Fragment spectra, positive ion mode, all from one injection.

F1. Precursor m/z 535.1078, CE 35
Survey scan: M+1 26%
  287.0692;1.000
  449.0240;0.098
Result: Composition C24H23O14+; not identified further. A better scan would help confirm this. Eluted at 2359 s.
Possible structures (probability): O=C(O)CC(=O)OCC1OC(Oc2cc3c(O)cc(O)cc3[o+]c2-c2ccc(O)c(O)c2)C(O)C(O)C1O as [M]+ 0.15 | Luteolin 7-O-(6''-malonylglucoside), O=C(O)CC(=O)OCC1OC(Oc2cc(O)c3c(=O)cc(-c4ccc(O)c(O)c4)oc3c2)C(O)C(O)C1O as [M+H]+ 0.06 | O=C(O)CC(=O)OCC1OC(Oc2cc(O)c3c(=O)c(O)c(-c4ccc(O)cc4)oc3c2)C(O)C(O)C1O as [M+H]+ 0.03 | other 0.76

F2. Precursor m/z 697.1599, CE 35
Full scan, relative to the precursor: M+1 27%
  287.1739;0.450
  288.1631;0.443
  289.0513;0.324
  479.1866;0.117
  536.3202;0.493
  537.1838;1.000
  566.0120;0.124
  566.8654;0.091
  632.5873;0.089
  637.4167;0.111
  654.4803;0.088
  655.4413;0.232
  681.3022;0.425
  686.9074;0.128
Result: Composition C30H33O19+; not identified further. A better scan would help confirm this. Some main peaks are unassigned, so the spectrum may be mixed. Eluted at 2361 s.

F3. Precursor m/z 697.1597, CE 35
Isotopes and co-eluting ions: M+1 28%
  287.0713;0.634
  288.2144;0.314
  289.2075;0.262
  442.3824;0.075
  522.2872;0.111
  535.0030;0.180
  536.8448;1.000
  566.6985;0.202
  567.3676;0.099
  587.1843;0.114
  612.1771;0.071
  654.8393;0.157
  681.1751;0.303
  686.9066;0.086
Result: Composition C30H33O19+; not identified further. A better scan would help confirm this. Some main peaks are unassigned, so the spectrum may be mixed. Eluted at 2358 s.

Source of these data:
Listed for the study as a whole: Petroselinum crispum, blank sample
Acquired on: LTQ-FT (Thermo Fisher Scientific)
Run details: organism: Petroselinum crispum; tissue: shoot; treatment: greenhouse grown, 34S labeled
Data set: LC-MS analysis of parsley
